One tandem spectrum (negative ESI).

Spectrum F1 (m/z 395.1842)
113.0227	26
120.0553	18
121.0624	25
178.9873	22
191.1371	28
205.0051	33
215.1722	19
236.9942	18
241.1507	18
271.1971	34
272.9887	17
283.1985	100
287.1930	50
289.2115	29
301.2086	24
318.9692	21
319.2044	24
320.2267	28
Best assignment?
No annotation. Retention time: 5.3 min. CE 29.

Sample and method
Organism or sample type: Homo sapiens
Mass spectrometer: Agilent 6550 QTOF
Run details: material: follicular fluid; method: RPLC negative mode; clinical group: unexplained infertility; fertility status: UI; sample source: Follicular fluid
Project: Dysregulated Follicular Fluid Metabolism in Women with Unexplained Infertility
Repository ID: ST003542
